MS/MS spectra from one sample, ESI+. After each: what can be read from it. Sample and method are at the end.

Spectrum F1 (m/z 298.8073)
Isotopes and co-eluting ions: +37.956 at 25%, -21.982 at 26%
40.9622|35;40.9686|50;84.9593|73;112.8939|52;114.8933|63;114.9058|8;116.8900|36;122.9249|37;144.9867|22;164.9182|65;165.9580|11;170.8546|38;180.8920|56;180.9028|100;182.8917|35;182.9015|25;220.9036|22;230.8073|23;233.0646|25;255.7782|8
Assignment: Likely inorganic or metal-containing ion. (p = 0.65). RT 58 s. Collision energy 20.

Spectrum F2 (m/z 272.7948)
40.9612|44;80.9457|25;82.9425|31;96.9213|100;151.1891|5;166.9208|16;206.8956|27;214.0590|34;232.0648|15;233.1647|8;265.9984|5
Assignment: Likely inorganic or metal-containing ion. (p = 0.65). RT 58 s. Collision energy 20.

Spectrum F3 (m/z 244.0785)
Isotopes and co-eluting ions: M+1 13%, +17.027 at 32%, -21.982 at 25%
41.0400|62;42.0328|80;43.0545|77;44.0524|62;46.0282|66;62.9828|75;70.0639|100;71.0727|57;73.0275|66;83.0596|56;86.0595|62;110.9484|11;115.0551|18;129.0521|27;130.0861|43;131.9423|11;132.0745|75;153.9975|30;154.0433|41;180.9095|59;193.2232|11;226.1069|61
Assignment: Low-mass fragments fit 130.0861 C6H12NO2+, 86.0595 C4H8NO+, 83.0596 C4H7N2+, 73.0275 C3H5O2+, 43.0545 C3H7+. RT 75 s. Collision energy 20.

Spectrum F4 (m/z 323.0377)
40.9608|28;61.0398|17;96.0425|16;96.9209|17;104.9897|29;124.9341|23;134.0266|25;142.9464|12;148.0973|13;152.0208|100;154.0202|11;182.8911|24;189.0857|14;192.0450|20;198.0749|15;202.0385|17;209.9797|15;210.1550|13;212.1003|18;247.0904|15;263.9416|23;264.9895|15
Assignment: Not annotated. RT 72 s. Collision energy 20.

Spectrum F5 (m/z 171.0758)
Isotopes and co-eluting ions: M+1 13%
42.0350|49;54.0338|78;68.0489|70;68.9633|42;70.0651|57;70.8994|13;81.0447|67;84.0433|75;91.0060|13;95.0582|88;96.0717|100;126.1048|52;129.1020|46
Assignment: Best ion formula, uncertain: C7H11N2O3+. RT 80 s. Collision energy 20.

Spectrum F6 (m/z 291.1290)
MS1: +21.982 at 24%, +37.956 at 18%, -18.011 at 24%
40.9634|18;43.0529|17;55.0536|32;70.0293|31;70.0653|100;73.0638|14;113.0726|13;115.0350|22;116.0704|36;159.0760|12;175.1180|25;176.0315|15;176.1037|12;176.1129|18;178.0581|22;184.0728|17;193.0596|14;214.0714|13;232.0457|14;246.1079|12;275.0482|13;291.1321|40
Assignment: [M+H]+ of C10H18N4O6; best candidate, uncertain: Argininosuccinic acid, N=C(NCCCC(N)C(=O)O)NC(CC(=O)O)C(=O)O. This scan alone may not settle the call. (p = 0.52). RT 72 s. Collision energy 20.
Peaks:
m/z 291.1321 precursor
m/z 246.1079 C9H16N3O5+
m/z 193.0596 C9H9N2O3+
m/z 175.1180 C6H15N4O2+
m/z 159.0760 C6H11N2O3+
m/z 116.0704 C5H10NO2+
m/z 73.0638 C4H9O+
m/z 70.0653 C4H8N+
m/z 70.0293 C3H4NO+
m/z 55.0536 C4H7+
Possible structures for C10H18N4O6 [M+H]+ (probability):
Argininosuccinic acid, N=C(NCCCC(N)C(=O)O)NC(CC(=O)O)C(=O)O (0.57)
none of these (0.43)

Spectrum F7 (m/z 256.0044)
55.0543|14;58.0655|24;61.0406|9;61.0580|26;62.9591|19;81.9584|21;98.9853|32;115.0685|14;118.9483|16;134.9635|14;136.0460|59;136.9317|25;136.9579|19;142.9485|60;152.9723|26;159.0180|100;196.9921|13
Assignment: Low-mass fragments fit 55.0543 C4H7+. RT 70 s. Collision energy 20.

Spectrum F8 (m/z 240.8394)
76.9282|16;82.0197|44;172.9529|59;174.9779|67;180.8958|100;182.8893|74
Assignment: Likely inorganic or metal-containing ion. (p = 0.65) The spectrum may be mixed. RT 56 s. Collision energy 20.

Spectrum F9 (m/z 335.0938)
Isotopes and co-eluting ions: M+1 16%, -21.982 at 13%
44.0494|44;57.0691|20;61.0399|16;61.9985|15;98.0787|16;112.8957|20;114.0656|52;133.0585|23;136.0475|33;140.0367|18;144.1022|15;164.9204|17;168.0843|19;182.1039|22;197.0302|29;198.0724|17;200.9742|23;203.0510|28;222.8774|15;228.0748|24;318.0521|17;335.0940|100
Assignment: Low-mass fragments fit 114.0656 C4H8N3O+, 57.0691 C4H9+, 44.0494 C2H6N+. RT 73 s. Collision energy 20.

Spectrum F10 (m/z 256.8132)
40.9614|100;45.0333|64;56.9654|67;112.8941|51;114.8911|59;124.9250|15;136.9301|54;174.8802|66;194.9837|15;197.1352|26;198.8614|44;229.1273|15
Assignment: Likely inorganic or metal-containing ion. (p = 0.65). RT 57 s. Collision energy 20.

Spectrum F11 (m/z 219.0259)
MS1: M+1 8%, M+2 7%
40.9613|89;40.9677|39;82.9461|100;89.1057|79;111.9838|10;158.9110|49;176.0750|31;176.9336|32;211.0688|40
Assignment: Likely inorganic or metal-containing ion. (p = 0.65). RT 62 s. Collision energy 20.

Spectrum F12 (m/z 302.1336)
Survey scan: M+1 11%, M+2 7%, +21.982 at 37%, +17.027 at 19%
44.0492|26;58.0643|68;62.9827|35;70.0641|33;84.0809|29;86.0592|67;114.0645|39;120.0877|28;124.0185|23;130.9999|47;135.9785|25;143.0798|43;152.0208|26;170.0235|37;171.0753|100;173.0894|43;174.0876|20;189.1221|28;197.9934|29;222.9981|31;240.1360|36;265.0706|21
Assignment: Low-mass fragments fit 171.0753 C7H11N2O3+, 86.0592 C4H8NO+, 84.0809 C5H10N+, 44.0492 C2H6N+. Possible markers: 84.0809 (lysine or pipecolate immonium). RT 72 s. Collision energy 20.

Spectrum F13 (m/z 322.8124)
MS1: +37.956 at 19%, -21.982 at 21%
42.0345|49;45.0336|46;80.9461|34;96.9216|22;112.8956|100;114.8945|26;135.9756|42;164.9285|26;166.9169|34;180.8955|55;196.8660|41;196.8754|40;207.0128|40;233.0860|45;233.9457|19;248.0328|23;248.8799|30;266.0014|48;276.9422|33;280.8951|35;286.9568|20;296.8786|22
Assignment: Likely inorganic or metal-containing ion. (p = 0.65). RT 57 s. Collision energy 20.

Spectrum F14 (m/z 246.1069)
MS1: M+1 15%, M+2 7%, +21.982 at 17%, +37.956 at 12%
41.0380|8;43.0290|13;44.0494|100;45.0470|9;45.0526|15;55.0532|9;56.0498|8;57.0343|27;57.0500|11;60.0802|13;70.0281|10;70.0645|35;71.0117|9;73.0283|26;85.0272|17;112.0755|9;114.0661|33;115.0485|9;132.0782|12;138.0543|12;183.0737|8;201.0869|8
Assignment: Losses from the precursor: C5H8O4 to 114.0661, C8H13NO5 to 43.0290. Low-mass fragments fit 138.0543 C7H8NO2+, 114.0661 C4H8N3O+, 112.0755 C6H10NO+, 73.0283 C3H5O2+, 70.0645 C4H8N+, 70.0281 C3H4NO+, 60.0802 C3H10N+, 56.0498 C3H6N+, 44.0494 C2H6N+, 41.0380 C3H5+. Possible markers: 70.0645 (proline immonium). Tentative formulas, best first: C9H16N3O5+ 0.32. RT 81 s. Collision energy 20.

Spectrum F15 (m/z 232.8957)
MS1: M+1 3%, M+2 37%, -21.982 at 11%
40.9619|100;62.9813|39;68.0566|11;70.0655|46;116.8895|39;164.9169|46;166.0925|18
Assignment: Likely inorganic or metal-containing ion. (p = 0.65). RT 54 s. Collision energy 20.

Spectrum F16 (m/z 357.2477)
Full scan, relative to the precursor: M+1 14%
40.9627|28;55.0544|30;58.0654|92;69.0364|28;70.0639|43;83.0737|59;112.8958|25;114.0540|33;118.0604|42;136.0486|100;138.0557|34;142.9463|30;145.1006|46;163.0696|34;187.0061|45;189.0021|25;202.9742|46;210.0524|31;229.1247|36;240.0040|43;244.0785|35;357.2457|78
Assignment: Low-mass fragments fit 145.1006 C11H13+, 114.0540 C5H8NO2+, 58.0654 C3H8N+, 55.0544 C4H7+. RT 74 s. Collision energy 20.

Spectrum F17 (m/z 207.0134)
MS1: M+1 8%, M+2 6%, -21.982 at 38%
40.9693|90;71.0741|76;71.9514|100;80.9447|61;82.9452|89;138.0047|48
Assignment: Likely inorganic or metal-containing ion. (p = 0.65). RT 64 s. Collision energy 20.

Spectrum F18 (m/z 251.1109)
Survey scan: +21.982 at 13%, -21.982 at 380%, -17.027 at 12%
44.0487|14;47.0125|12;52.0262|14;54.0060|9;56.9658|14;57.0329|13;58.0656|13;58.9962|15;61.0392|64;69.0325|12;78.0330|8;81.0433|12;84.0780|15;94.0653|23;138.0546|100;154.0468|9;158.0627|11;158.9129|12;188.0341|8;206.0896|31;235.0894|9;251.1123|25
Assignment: Likely formula C9H16N4O3 ([M+Na]+, ion C9H16N4NaO3+). This ion alone may not settle the call. (p = 0.87). RT 78 s. Collision energy 20.
Peaks:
m/z 251.1123 precursor
m/z 206.0896 C8H13N3NaO2+
m/z 154.0468 C5H9NNaO3+
m/z 138.0546 C7H8NO2+
m/z 94.0653 C6H8N+
m/z 78.0330 C5H4N+
m/z 69.0325 C4H5O+
m/z 58.0656 C3H8N+
m/z 57.0329 C3H5O+
m/z 47.0125 CH3O2+
m/z 44.0487 C2H6N+

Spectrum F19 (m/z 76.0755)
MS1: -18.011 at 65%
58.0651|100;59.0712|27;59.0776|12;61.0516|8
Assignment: Likely formula C3H9NO ([M+H]+, ion C3H10NO+). (p = 0.90). RT 64 s. Collision energy 20.
Peaks:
m/z 58.0651 C3H8N+
Possible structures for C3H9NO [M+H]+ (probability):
Trimethylamine N-oxide, C[N+](C)(C)[O-] (0.16)
none of these (0.84)

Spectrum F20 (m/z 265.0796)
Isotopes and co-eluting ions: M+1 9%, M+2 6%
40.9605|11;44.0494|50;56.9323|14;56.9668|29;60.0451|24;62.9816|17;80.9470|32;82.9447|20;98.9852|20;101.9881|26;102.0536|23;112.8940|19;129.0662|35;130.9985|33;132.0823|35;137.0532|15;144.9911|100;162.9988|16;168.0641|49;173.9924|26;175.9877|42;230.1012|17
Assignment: Best ion formula, uncertain: C8H14KN6O2+. This ion alone may not settle the call. RT 67 s. Collision energy 20.

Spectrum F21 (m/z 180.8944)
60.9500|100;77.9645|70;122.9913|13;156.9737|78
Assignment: Likely inorganic or metal-containing ion. (p = 0.65). RT 55 s. Collision energy 20.

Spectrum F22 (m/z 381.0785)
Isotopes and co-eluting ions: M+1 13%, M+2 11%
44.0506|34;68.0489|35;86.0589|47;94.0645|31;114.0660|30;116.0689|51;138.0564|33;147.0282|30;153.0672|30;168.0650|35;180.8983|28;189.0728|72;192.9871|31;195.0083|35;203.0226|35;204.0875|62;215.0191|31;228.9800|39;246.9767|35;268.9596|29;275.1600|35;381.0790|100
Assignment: Low-mass fragments fit 168.0650 C8H10NO3+, 147.0282 C5H7O5+, 114.0660 C4H8N3O+, 94.0645 C6H8N+, 68.0489 C4H6N+. RT 80 s. Collision energy 20.

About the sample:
Organism: Homo sapiens
Instrument: Bruker TIMS tof MS
Preparation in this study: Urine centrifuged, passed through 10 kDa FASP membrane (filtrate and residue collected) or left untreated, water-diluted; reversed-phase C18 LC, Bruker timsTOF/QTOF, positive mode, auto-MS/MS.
Material: urine
Extract: FASP residue (concentrate)
Sample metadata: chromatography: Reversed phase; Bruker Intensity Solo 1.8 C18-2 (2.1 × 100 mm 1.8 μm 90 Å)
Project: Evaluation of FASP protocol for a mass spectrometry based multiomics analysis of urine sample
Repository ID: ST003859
